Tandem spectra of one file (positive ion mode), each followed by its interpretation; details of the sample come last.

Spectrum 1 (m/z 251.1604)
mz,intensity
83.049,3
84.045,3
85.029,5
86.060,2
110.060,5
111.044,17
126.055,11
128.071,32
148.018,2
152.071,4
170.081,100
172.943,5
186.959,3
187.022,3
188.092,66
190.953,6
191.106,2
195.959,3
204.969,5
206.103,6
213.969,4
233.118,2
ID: Likely formula C10H19NO5 ([M+NH4]+, ion C10H23N2O5+). RT 49 s.
Annotated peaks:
  m/z 206.103 C8H16NO5+ (loss of C2H7N)
  m/z 188.092 C8H14NO4+ (loss of C2H9NO)
  m/z 170.081 C8H12NO3+ (loss of C2H11NO2)
  m/z 152.071 C8H10NO2+ (loss of C2H13NO3)
  m/z 128.071 C6H10NO2+
  m/z 126.055 C6H8NO2+
  m/z 111.044 C6H7O2+
  m/z 110.060 C6H8NO+
  m/z 85.029 C4H5O2+

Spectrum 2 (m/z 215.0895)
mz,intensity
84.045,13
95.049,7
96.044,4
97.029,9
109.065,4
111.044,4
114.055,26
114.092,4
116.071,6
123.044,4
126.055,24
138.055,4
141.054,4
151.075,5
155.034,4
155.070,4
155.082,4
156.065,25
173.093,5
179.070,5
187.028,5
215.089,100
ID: Ion formula probably C8H16NaO5+. This scan alone may not settle the call. RT 63 s.

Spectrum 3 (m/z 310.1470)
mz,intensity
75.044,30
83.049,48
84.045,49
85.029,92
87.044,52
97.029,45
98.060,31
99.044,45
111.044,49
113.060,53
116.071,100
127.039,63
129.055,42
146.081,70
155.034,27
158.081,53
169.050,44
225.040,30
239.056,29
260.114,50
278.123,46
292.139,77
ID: Fragments with one fitting formula: 158.081 C7H12NO3+, 146.081 C6H12NO3+, 127.039 C6H7O3+, 116.071 C5H10NO2+, 113.060 C6H9O2+, 111.044 C6H7O2+, 99.044 C5H7O2+, 98.060 C5H8NO+, 97.029 C5H5O2+, 87.044 C4H7O2+, 85.029 C4H5O2+, 84.045 C4H6NO+, 83.049 C5H7O+, 75.044 C3H7O2+. Often a marker: 84.045 (glutamate or glutamine fragment); isomers are possible. RT 61 s.

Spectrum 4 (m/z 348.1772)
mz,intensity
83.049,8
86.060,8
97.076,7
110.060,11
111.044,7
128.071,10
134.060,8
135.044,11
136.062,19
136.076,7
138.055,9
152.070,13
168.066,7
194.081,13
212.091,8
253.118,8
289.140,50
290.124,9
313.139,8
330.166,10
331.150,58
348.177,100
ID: Ion formula probably C14H26N3O7+. RT 56 s.
Annotated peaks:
  m/z 348.177 C14H26N3O7+ precursor
  m/z 331.150 C14H23N2O7+ (loss of NH3)
  m/z 330.166 C14H24N3O6+ (loss of H2O)
  m/z 313.139 C14H21N2O6+ (loss of H2O + NH3)
  m/z 290.124 C12H20NO7+ (loss of C2H6N2)
  m/z 289.140 C12H21N2O6+ (loss of C2H5NO)
  m/z 253.118 C12H17N2O4+ (loss of C2H9NO3)
  m/z 212.091 C10H14NO4+
  m/z 168.066 C8H10NO3+
  m/z 152.070 C8H10NO2+
  m/z 138.055 C7H8NO2+
  m/z 136.076 C8H10NO+
  m/z 135.044 C8H7O2+
  m/z 134.060 C8H8NO+
  m/z 128.071 C6H10NO2+
  m/z 111.044 C6H7O2+
  m/z 110.060 C6H8NO+
  m/z 97.076 C5H9N2+
  m/z 86.060 C4H8NO+
  m/z 83.049 C5H7O+

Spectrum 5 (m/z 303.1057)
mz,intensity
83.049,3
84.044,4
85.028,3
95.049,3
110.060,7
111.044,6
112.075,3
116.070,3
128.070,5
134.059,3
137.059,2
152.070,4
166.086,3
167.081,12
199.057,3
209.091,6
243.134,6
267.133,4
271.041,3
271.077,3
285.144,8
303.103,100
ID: Fragments with one fitting formula: 116.070 C5H10NO2+, 85.028 C4H5O2+, 84.044 C4H6NO+, 83.049 C5H7O+. Often a marker: 84.044 (glutamate or glutamine fragment); isomers are possible. RT 56 s.

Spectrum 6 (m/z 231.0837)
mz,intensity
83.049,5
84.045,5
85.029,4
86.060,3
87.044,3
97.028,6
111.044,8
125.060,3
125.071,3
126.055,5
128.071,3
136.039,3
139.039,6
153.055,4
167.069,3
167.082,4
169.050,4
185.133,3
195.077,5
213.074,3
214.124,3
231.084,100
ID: Likely formula C8H16O6 ([M+Na]+, ion C8H16NaO6+). This scan alone may not settle the call. RT 69 s.
Annotated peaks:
  m/z 231.084 C8H16NaO6+ precursor
  m/z 213.074 C8H14NaO5+ (loss of H2O)
  m/z 153.055 C8H9O3+ (loss of H7NaO3)
  m/z 139.039 C7H7O3+ (loss of CH9NaO3)
  m/z 125.060 C7H9O2+
  m/z 111.044 C6H7O2+
  m/z 97.028 C5H5O2+
  m/z 87.044 C4H7O2+
  m/z 85.029 C4H5O2+
  m/z 83.049 C5H7O+

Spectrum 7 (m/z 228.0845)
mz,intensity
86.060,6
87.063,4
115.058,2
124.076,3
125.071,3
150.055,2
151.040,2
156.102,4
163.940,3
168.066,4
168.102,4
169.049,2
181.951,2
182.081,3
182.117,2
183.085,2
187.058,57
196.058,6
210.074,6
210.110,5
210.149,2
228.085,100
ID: Ion formula probably C8H15NNaO5+. RT 54 s.
Annotated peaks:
  m/z 228.085 C8H15NNaO5+ precursor
  m/z 210.074 C8H13NNaO4+ (loss of H2O)
  m/z 196.058 C7H11NNaO4+ (loss of CH4O)
  m/z 187.058 C6H12NaO5+ (loss of C2H3N)
  m/z 169.049 C8H9O4+ (loss of H6NNaO)
  m/z 168.066 C8H10NO3+ (loss of H5NaO2)
  m/z 151.040 C8H7O3+ (loss of H8NNaO2)
  m/z 150.055 C8H8NO2+ (loss of H7NaO3)
  m/z 124.076 C7H10NO+
  m/z 86.060 C4H8NO+

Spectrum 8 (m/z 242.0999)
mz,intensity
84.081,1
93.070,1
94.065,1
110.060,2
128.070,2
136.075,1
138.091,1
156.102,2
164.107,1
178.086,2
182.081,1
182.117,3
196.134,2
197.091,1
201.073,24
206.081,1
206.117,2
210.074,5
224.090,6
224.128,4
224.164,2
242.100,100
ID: Ion formula probably C9H17NNaO5+. RT 67 s.
Annotated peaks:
  m/z 242.100 C9H17NNaO5+ precursor
  m/z 224.090 C9H15NNaO4+ (loss of H2O)
  m/z 210.074 C8H13NNaO4+ (loss of CH4O)
  m/z 201.073 C7H14NaO5+ (loss of C2H3N)
  m/z 182.081 C9H12NO3+ (loss of H5NaO2)
  m/z 156.102 C8H14NO2+ (loss of CH3NaO3)
  m/z 138.091 C8H12NO+
  m/z 136.075 C8H10NO+
  m/z 128.070 C6H10NO2+
  m/z 110.060 C6H8NO+
  m/z 94.065 C6H8N+
  m/z 93.070 C7H9+
  m/z 84.081 C5H10N+

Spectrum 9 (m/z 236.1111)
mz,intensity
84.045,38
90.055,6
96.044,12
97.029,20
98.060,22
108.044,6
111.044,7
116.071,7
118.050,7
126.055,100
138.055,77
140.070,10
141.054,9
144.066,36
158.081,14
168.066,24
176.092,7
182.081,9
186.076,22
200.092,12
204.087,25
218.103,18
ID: [M+H]+ of C9H17NO6; probably Methyl 2-acetamido-2-deoxy-glucopyranoside, COC1OC(CO)C(O)C(O)C1NC(C)=O or a near isomer. Likely class: Organooxygen compounds. RT 43 s.
Annotated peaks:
  m/z 218.103 C9H16NO5+ (loss of H2O)
  m/z 204.087 C8H14NO5+ (loss of CH4O)
  m/z 200.092 C9H14NO4+ (loss of 2 H2O)
  m/z 186.076 C8H12NO4+ (loss of CH6O2)
  m/z 182.081 C9H12NO3+ (loss of 3 H2O)
  m/z 176.092 C7H14NO4+ (loss of C2H4O2)
  m/z 168.066 C8H10NO3+ (loss of CH8O3)
  m/z 158.081 C7H12NO3+ (loss of C2H6O3)
  m/z 144.066 C6H10NO3+ (loss of C3H8O3)
  m/z 141.054 C7H9O3+ (loss of C2H9NO3)
  m/z 140.070 C7H10NO2+ (loss of C2H8O4)
  m/z 138.055 C7H8NO2+ (loss of C2H10O4)
  m/z 126.055 C6H8NO2+
  m/z 118.050 C4H8NO3+
  m/z 116.071 C5H10NO2+
  m/z 111.044 C6H7O2+
  m/z 108.044 C6H6NO+
  m/z 98.060 C5H8NO+
  m/z 97.029 C5H5O2+
  m/z 96.044 C5H6NO+
  m/z 90.055 C3H8NO2+
  m/z 84.045 C4H6NO+

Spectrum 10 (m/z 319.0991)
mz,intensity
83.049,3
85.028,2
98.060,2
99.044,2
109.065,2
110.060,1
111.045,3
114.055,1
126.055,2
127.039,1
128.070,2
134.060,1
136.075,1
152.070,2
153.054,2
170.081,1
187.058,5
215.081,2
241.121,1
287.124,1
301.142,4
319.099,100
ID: Ion formula probably C11H20NaO9+. Another ion of the same compound would help confirm this. RT 64 s.

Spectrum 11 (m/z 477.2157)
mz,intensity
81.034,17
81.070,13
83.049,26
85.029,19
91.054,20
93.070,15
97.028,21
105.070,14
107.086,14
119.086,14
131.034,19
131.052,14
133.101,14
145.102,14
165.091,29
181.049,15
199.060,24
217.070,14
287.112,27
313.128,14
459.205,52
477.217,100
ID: Mass differences fit H2O to 459.205. Fragments with one fitting formula: 145.102 C11H13+, 133.101 C10H13+, 119.086 C9H11+, 107.086 C8H11+, 105.070 C8H9+, 97.028 C5H5O2+, 93.070 C7H9+, 91.054 C7H7+, 85.029 C4H5O2+, 83.049 C5H7O+, 81.070 C6H9+, 81.034 C5H5O+. Often a marker: 91.054 (benzyl or tropylium); isomers are possible. Formula candidates: C22H37O9S+ 0.20. RT 58 s.

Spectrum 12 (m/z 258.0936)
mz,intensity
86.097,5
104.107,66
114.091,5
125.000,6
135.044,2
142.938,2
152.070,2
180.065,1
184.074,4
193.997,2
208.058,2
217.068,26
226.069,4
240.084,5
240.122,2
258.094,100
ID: [M+Na]+ of C9H17NO6; a weak lead is Methyl 2-acetamido-2-deoxy-glucopyranoside, COC1OC(CO)C(O)C(O)C1NC(C)=O or something close to it. Another ion of the same compound would help confirm this. RT 42 s.
Annotated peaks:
  m/z 258.094 C9H17NNaO6+ precursor
  m/z 240.084 C9H15NNaO5+ (loss of H2O)
  m/z 226.069 C8H13NNaO5+ (loss of CH4O)
  m/z 217.068 C7H14NaO6+ (loss of C2H3N)
  m/z 114.091 C6H12NO+
  m/z 104.107 C5H14NO+
  m/z 86.097 C5H12N+

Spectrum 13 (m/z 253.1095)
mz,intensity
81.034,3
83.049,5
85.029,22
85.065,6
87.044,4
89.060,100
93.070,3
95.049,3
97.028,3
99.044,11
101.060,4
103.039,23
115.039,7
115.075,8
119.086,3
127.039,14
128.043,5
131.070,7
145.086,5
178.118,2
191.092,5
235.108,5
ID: Fragments with one fitting formula: 115.075 C6H11O2+, 103.039 C4H7O3+, 89.060 C4H9O2+, 85.065 C5H9O+. Often a marker: 89.060 (polyethylene glycol unit); isomers are possible. Formula candidates: C10H21O5S+ 0.17. RT 57 s.

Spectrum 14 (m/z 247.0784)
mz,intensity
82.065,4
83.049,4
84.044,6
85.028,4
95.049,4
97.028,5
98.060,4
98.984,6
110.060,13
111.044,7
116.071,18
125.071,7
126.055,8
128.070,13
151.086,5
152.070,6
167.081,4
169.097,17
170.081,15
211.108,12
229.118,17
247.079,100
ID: Ion formula probably C8H16NaO7+. This scan alone may not settle the call. RT 40 s.

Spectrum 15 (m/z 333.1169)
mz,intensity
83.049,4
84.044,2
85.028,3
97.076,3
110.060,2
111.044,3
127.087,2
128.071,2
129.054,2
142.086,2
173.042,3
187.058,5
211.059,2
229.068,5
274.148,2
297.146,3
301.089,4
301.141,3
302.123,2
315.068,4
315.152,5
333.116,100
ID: Ion formula probably C12H22NaO9+. This scan alone may not settle the call. RT 52 s.

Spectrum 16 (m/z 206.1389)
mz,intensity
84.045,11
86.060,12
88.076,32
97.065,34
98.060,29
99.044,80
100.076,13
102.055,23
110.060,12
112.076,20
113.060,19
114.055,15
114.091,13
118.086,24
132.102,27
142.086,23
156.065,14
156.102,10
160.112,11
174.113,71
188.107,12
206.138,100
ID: Likely formula C9H19NO4 ([M+H]+, ion C9H20NO4+). RT 71 s.
Annotated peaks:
  m/z 206.138 C9H20NO4+ precursor
  m/z 174.113 C8H16NO3+ (loss of CH4O)
  m/z 156.102 C8H14NO2+ (loss of CH6O2)
  m/z 142.086 C7H12NO2+ (loss of C2H8O2)
  m/z 132.102 C6H14NO2+ (loss of C3H6O2)
  m/z 118.086 C5H12NO2+ (loss of C4H8O2)
  m/z 114.091 C6H12NO+ (loss of C3H8O3)
  m/z 113.060 C6H9O2+ (loss of C3H11NO2)
  m/z 112.076 C6H10NO+ (loss of C3H10O3)
  m/z 110.060 C6H8NO+ (loss of C3H12O3)
  m/z 102.055 C4H8NO2+
  m/z 100.076 C5H10NO+
  m/z 99.044 C5H7O2+
  m/z 98.060 C5H8NO+
  m/z 97.065 C6H9O+
  m/z 88.076 C4H10NO+
  m/z 86.060 C4H8NO+
  m/z 84.045 C4H6NO+

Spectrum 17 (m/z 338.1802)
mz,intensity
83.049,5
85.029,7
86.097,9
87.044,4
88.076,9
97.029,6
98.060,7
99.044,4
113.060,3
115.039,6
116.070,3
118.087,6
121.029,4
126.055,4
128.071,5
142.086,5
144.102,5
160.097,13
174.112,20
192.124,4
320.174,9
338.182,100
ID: Likely formula C14H27NO8 ([M+H]+, ion C14H28NO8+). RT 46 s.
Annotated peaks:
  m/z 338.182 C14H28NO8+ precursor
  m/z 192.124 C8H18NO4+
  m/z 174.112 C8H16NO3+
  m/z 160.097 C7H14NO3+
  m/z 144.102 C7H14NO2+
  m/z 142.086 C7H12NO2+
  m/z 128.071 C6H10NO2+
  m/z 126.055 C6H8NO2+
  m/z 121.029 C7H5O2+
  m/z 118.087 C5H12NO2+
  m/z 116.070 C5H10NO2+
  m/z 115.039 C5H7O3+
  m/z 113.060 C6H9O2+
  m/z 99.044 C5H7O2+
  m/z 98.060 C5H8NO+
  m/z 97.029 C5H5O2+
  m/z 88.076 C4H10NO+
  m/z 87.044 C4H7O2+
  m/z 86.097 C5H12N+
  m/z 85.029 C4H5O2+
  m/z 83.049 C5H7O+

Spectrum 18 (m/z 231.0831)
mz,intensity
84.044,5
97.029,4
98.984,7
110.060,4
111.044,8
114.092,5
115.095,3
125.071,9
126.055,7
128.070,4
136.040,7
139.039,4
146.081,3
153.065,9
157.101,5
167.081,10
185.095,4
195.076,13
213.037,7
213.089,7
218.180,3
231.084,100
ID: Ion formula probably C8H16NaO6+. RT 47 s.

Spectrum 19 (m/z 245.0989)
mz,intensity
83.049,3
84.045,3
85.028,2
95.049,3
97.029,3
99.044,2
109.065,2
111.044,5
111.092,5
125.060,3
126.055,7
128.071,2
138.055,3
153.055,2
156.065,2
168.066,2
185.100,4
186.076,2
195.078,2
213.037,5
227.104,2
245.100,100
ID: Ion formula probably C9H18NaO6+. This scan alone may not settle the call. RT 58 s.

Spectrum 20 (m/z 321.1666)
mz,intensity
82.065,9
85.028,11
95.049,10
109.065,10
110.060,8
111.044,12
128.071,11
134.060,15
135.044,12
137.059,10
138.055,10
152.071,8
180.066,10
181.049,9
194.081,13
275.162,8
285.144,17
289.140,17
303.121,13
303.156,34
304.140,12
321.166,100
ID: Ion formula probably C13H25N2O7+. This scan alone may not settle the call. RT 51 s.
Annotated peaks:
  m/z 321.166 C13H25N2O7+ precursor
  m/z 304.140 C13H22NO7+ (loss of NH3)
  m/z 303.156 C13H23N2O6+ (loss of H2O)
  m/z 289.140 C12H21N2O6+ (loss of CH4O)
  m/z 285.144 C13H21N2O5+ (loss of 2 H2O)
  m/z 194.081 C10H12NO3+
  m/z 152.071 C8H10NO2+
  m/z 138.055 C7H8NO2+
  m/z 137.059 C8H9O2+
  m/z 135.044 C8H7O2+
  m/z 134.060 C8H8NO+
  m/z 128.071 C6H10NO2+
  m/z 111.044 C6H7O2+
  m/z 110.060 C6H8NO+
  m/z 109.065 C7H9O+
  m/z 95.049 C6H7O+
  m/z 85.028 C4H5O2+
  m/z 82.065 C5H8N+

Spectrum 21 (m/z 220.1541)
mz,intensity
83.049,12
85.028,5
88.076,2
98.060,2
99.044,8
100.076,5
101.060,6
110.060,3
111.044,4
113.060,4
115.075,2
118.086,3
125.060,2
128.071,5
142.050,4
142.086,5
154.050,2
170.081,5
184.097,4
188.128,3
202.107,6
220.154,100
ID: Likely formula C10H21NO4 ([M+H]+, ion C10H22NO4+). RT 42 s.
Annotated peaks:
  m/z 220.154 C10H22NO4+ precursor
  m/z 188.128 C9H18NO3+ (loss of CH4O)
  m/z 142.086 C7H12NO2+ (loss of C3H10O2)
  m/z 125.060 C7H9O2+ (loss of C3H13NO2)
  m/z 118.086 C5H12NO2+
  m/z 115.075 C6H11O2+
  m/z 113.060 C6H9O2+
  m/z 111.044 C6H7O2+
  m/z 110.060 C6H8NO+
  m/z 101.060 C5H9O2+
  m/z 100.076 C5H10NO+
  m/z 99.044 C5H7O2+
  m/z 98.060 C5H8NO+
  m/z 88.076 C4H10NO+
  m/z 85.028 C4H5O2+
  m/z 83.049 C5H7O+

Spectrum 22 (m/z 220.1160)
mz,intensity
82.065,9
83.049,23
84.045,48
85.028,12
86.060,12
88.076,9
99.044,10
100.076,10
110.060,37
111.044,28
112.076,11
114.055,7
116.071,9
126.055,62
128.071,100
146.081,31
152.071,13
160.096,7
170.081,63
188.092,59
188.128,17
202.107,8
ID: Fragments with one fitting formula: 146.081 C6H12NO3+, 128.071 C6H10NO2+, 100.076 C5H10NO+, 82.065 C5H8N+. RT 72 s.

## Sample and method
Source given for the study: environmental samples
MS platform: Q Exactive
Method: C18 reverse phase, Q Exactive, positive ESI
Material: dissolved organic matter from seawater (PPL extract)
Extract: solid phase extraction (PPL), methanol
Title: Lab ETNP 2017 and 2018
Tags: DOM, marine metabolomes
